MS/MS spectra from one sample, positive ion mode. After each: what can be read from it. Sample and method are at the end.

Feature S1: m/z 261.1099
261.1100 (1.00) [precursor] 111.0441 (0.43) [C6H7O2+ loss of C7H11NaO2] 115.0755 (0.35) [C6H11O2+ loss of C7H7NaO2] 143.0704 (0.29) [C7H11O3+ loss of C6H7NaO] 161.0810 (0.29) [C7H13O4+ loss of C6H5Na] 129.0547 (0.26) [C6H9O3+ loss of C7H9NaO] 83.0857 (0.21) [C6H11+ loss of C7H7NaO4] 147.0653 (0.10) [C6H11O4+ loss of C7H7Na] 101.0599 (0.09) [C5H9O2+ loss of C8H9NaO2] 83.0494 (0.08) [C5H7O+ loss of C8H11NaO3] 129.0911 (0.08) [C7H13O2+ loss of C6H5NaO2] 97.0648 (0.06) [C6H9O+ loss of C7H9NaO3] 211.1330 (0.06) 229.1441 (0.05) 163.0753 (0.04) [C10H11O2+ loss of C3H7NaO2] 109.1013 (0.03) [C8H13+ loss of C5H5NaO4] 155.0701 (0.02) [C8H11O3+ loss of C5H7NaO] 101.0960 (0.02) [C6H13O+ loss of C7H5NaO3] 141.0911 (0.02) [C8H13O2+ loss of C5H5NaO2] 179.1065 (0.02) [C11H15O2+ loss of C2H3NaO2] 147.1017 (0.02) [C7H15O3+ loss of C6H3NaO]
What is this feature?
Likely formula C13H18O4 ([M+Na]+, ion C13H18NaO4+). Retention 438 s.

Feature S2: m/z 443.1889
443.1890 (1.00) [precursor] 257.0999 (0.35) [C10H18NaO6+ loss of C9H14O4] 99.0442 (0.32) [C5H7O2+] 89.0599 (0.18) [C4H9O2+] 101.0598 (0.15) [C5H9O2+] 133.0860 (0.12) [C6H13O3+] 283.1156 (0.11) [C12H20NaO6+ loss of C7H12O4] 187.0969 (0.06) [C9H15O4+] 100.0475 (0.05) 155.0705 (0.04) [C8H11O3+] 87.0443 (0.04) [C4H7O2+] 99.0806 (0.03) [C6H11O+] 117.0912 (0.02) [C6H13O2+] 177.1123 (0.02) [C8H17O4+] 90.0632 (0.02) 117.0549 (0.02) [C5H9O3+] 134.0894 (0.02)
Annotation?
Likely formula C19H32O10 ([M+Na]+, ion C19H32NaO10+). Retention 436 s.

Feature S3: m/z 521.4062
521.4066 (1.00) [precursor] 168.1749 (0.42) [C11H22N+] 89.0598 (0.17) 100.1123 (0.15) [C6H14N+] 503.3940 (0.14) [C29H51N4O3+ loss of H2O] 209.1653 (0.13) [C12H21N2O+] 133.0861 (0.11) 394.3428 (0.09) [C23H44N3O2+ loss of C6H9NO2] 210.1487 (0.09) [C12H20NO2+] 476.3129 (0.06) 294.2540 (0.05) [C17H32N3O+] 453.3438 (0.05) [C24H45N4O4+ loss of C5H8] 99.0804 (0.05) [C6H11O+] 105.0335 (0.05) [C7H5O+] 182.1547 (0.04) [C11H20NO+] 336.2283 (0.04) [C18H30N3O3+ loss of C11H23NO] 277.2281 (0.04) [C17H29N2O+] 151.0757 (0.04) [C9H11O2+] 87.0442 (0.04) [C4H7O2+] 99.0441 (0.04) [C5H7O2+] 111.0443 (0.03) [C6H7O2+] 166.1599 (0.03) [C11H20N+] 242.1760 (0.03) [C13H24NO3+] 245.1178 (0.03) [C15H17O3+] 114.0915 (0.02) [C6H12NO+] 278.2105 (0.02) 149.0962 (0.02) [C10H13O+] 107.0854 (0.02) [C8H11+]
What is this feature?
Likely formula C29H52N4O4 ([M+H]+, ion C29H53N4O4+). Retention 428 s.

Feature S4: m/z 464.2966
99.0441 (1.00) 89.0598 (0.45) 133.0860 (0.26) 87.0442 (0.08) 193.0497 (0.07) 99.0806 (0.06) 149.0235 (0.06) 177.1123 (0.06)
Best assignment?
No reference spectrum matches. Tentative formulas, best first: C21H42N3O8+ (score 0.09, explains 94%). By mass alone: 133.0860 C6H13O3+, 99.0806 C6H11O+, 99.0441 C5H7O2+, 89.0598 C4H9O2+, 87.0442 C4H7O2+. Retention 434 s.

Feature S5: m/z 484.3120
87.0442 (1.00) [C4H7O2+] 89.0598 (0.91) [C4H9O2+] 133.0860 (0.65) [C6H13O3+] 145.1014 (0.36) [C11H13+] 209.1173 (0.34) [C12H17O3+] 191.1068 (0.32) [C12H15O2+] 163.1118 (0.31) [C11H15O+] 99.0442 (0.31) [C5H7O2+] 155.0705 (0.22) [C8H11O3+] 187.0968 (0.20) [C9H15O4+] 217.1073 (0.19) [C10H17O5+] 99.0804 (0.18) [C6H11O+] 151.0760 (0.17) [C9H11O2+] 141.0909 (0.17) [C8H13O2+] 111.0440 (0.17) [C6H7O2+] 153.0546 (0.16) [C8H9O3+] 81.0701 (0.14) [C6H9+] 253.1436 (0.12) [C14H21O4+] 169.0862 (0.12) [C9H13O3+] 121.1014 (0.12) [C9H13+] 218.1107 (0.11) 188.1008 (0.11) 177.1124 (0.11) [C8H17O4+] 219.1116 (0.11) 83.0493 (0.11) [C5H7O+] 149.0961 (0.10) [C10H13O+] 173.0814 (0.10) [C8H13O4+] 125.0598 (0.10) [C7H9O2+]
What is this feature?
Likely formula C22H42O10 ([M+NH4]+, ion C22H46NO10+). Retention 440 s.

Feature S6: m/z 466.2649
155.0704 (1.00) [C8H11O3+] 187.0967 (0.87) [C9H15O4+] 111.0442 (0.73) [C6H7O2+] 217.1073 (0.68) [C10H17O5+] 218.1108 (0.59) 156.0738 (0.51) 188.1002 (0.49) 173.0811 (0.38) [C8H13O4+] 143.0704 (0.34) [C7H11O3+] 161.0810 (0.32) [C7H13O4+] 101.0598 (0.30) [C5H9O2+] 115.0757 (0.28) [C6H11O2+] 129.0550 (0.24) [C6H9O3+] 99.0441 (0.22) [C5H7O2+] 112.0475 (0.21) 174.0843 (0.21) 89.0598 (0.20) [C4H9O2+] 261.1339 (0.16) [C12H21O6+] 83.0493 (0.16) [C5H7O+] 144.0741 (0.13) 434.2122 (0.13) 162.0843 (0.12) 262.1371 (0.12) 133.0861 (0.11) [C6H13O3+] 116.0791 (0.10) 130.0581 (0.08) 249.1339 (0.07) [C11H21O6+] 99.0806 (0.07) [C6H11O+]
What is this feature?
Likely formula C21H36O10 ([M+NH4]+, ion C21H40NO10+). Retention 436 s.

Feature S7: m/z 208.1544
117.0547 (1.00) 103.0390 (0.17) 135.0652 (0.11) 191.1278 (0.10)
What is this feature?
Likely formula C9H18O4 ([M+NH4]+, ion C9H22NO4+). Much of the strong signal is not assigned to this ion. Retention 426 s.

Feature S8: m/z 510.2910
217.1072 (1.00) [C10H17O5+] 187.0967 (0.78) [C9H15O4+] 249.1337 (0.58) [C11H21O6+] 155.0703 (0.55) [C8H11O3+] 143.0706 (0.38) [C7H11O3+] 510.2914 (0.37) [precursor] 89.0599 (0.32) [C4H9O2+] 161.0810 (0.29) [C7H13O4+] 111.0441 (0.29) [C6H7O2+] 173.0808 (0.27) [C8H13O4+] 433.2072 (0.24) [C20H33O10+ loss of C3H11NO] 403.1961 (0.21) 193.0497 (0.20) [C10H9O4+] 261.1329 (0.19) [C12H21O6+] 99.0443 (0.17) [C5H7O2+] 129.0547 (0.15) [C6H9O3+] 149.0232 (0.13) [C8H5O3+] 194.0535 (0.13) 133.0860 (0.12) [C6H13O3+] 115.0753 (0.10) [C6H11O2+] 150.0272 (0.08) 83.0493 (0.08) [C5H7O+] 101.0600 (0.07) [C5H9O2+] 195.0545 (0.07) 199.0966 (0.07) [C10H15O4+] 429.1902 (0.06) 107.0856 (0.06) [C8H11+] 81.0704 (0.06) [C6H9+]
Which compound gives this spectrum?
Likely formula C23H40O11 ([M+NH4]+, ion C23H44NO11+). Retention 438 s.

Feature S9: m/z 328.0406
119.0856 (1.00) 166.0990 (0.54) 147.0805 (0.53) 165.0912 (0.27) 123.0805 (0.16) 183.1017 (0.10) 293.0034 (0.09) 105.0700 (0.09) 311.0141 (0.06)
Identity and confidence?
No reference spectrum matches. Tentative formulas, best first: C14H15ClNO4S+ (score 0.36, explains 100%). By mass alone: 123.0805 C8H11O+, 119.0856 C9H11+, 105.0700 C8H9+. Retention 430 s.

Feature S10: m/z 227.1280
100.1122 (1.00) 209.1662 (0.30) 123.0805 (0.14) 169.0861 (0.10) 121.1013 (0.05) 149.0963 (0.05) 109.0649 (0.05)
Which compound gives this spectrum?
Likely formula C12H18O4 ([M+H]+, ion C12H19O4+). Much of the strong signal is not assigned to this ion. Retention 440 s.

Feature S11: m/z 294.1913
187.0966 (1.00) 117.0911 (0.45) [C6H13O2+ loss of C7H15NO4] 111.0442 (0.34) [C6H7O2+ loss of C7H21NO4] 155.0704 (0.30) [C8H11O3+ loss of C5H17NO3] 143.0704 (0.25) [C7H11O3+ loss of C6H17NO3] 161.0810 (0.24) [C7H13O4+ loss of C6H15NO2] 115.0755 (0.22) [C6H11O2+ loss of C7H17NO4] 135.1016 (0.16) [C6H15O3+ loss of C7H13NO3] 129.0547 (0.14) [C6H9O3+ loss of C7H19NO3] 277.1653 (0.06) [C13H25O6+ loss of NH3] 227.1281 (0.06) [C12H19O4+ loss of CH9NO2] 83.0493 (0.06) [C5H7O+] 245.1386 (0.05) [C12H21O5+ loss of CH7NO] 89.0598 (0.04) [C4H9O2+]
Best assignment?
Likely formula C13H24O6 ([M+NH4]+, ion C13H28NO6+). Retention 431 s.

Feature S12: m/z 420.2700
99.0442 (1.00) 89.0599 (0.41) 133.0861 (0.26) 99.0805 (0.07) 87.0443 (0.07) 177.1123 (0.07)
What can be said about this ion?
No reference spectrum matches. Formula: undetermined. By mass alone: 133.0861 C6H13O3+, 99.0805 C6H11O+, 99.0442 C5H7O2+, 89.0599 C4H9O2+, 87.0443 C4H7O2+. Retention 427 s.

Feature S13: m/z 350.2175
215.0917 (1.00) 129.0547 (0.53) [C6H9O3+] 233.1022 (0.50) [C10H17O6+ loss of C6H15NO] 147.0653 (0.39) [C6H11O4+] 111.0441 (0.35) [C6H7O2+] 87.0442 (0.34) [C4H7O2+] 173.0811 (0.17) [C8H13O4+ loss of C8H19NO3] 101.0599 (0.16) [C5H9O2+] 197.0809 (0.10) 187.0968 (0.07) [C9H15O4+ loss of C7H17NO3] 155.0703 (0.06) [C8H11O3+ loss of C8H21NO4] 83.0859 (0.05) [C6H11+] 83.0494 (0.04) [C5H7O+]
What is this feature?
Best ion formula, uncertain: C16H32NO7+. Another ion of the same compound would help confirm this. Retention 437 s.

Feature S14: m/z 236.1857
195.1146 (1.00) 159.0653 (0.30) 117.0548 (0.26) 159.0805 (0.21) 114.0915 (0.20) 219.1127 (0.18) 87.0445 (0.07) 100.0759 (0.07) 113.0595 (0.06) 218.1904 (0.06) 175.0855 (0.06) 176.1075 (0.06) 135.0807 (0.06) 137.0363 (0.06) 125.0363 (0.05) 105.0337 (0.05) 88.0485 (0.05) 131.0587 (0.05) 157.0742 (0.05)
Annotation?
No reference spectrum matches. Formula: undetermined. Retention 426 s.

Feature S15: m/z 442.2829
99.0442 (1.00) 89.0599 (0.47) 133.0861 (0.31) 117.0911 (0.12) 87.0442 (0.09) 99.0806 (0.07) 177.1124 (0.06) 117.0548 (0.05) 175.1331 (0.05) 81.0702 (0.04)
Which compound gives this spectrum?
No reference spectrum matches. Formula: undetermined. By mass alone: 133.0861 C6H13O3+, 117.0911 C6H13O2+, 117.0548 C5H9O3+, 99.0806 C6H11O+, 99.0442 C5H7O2+, 89.0599 C4H9O2+, 87.0442 C4H7O2+. Retention 436 s.

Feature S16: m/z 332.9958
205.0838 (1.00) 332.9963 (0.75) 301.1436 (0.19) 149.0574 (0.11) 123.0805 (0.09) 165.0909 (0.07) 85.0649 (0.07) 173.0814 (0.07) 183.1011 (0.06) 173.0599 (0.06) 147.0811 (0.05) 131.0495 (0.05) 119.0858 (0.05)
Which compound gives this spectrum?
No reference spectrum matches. Formula: undetermined. By mass alone: 123.0805 C8H11O+, 85.0649 C5H9O+. Retention 426 s.

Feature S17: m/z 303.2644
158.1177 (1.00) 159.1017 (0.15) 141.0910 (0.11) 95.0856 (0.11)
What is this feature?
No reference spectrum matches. Tentative formulas, best first: C16H35N2O3+ (score 0.87, explains 100%). Top candidate: [M+H]+ of C16H34N2O3. If C16H35N2O3+: fragment formulas: 159.1017 C8H15O3+, 158.1177 C8H16NO2+, 141.0910 C8H13O2+, 95.0856 C7H11+. Retention 433 s.

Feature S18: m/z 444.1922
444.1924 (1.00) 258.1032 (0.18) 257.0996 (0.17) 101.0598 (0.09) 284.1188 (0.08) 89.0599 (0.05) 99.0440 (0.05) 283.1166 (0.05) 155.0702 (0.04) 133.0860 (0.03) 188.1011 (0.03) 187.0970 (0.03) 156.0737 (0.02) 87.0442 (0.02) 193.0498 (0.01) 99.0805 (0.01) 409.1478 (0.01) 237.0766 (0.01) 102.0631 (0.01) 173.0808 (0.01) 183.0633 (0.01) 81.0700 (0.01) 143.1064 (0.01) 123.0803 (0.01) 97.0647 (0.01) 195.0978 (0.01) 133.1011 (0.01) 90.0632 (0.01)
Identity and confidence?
Best ion formula, uncertain: C19H32NaO10+. The selected precursor is its M+1 isotope peak. Retention 435 s.

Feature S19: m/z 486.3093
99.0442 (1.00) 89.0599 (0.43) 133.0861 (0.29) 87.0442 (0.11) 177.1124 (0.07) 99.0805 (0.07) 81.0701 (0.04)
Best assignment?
Best ion formula, uncertain: C22H46NO10+. The selected precursor is its M+2 isotope peak. Retention 439 s.

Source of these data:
Source given for the study: environmental samples
Acquired on: Q Exactive
Run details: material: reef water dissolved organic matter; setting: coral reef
Title: Moorea2021 Diel PearlJam Recharge
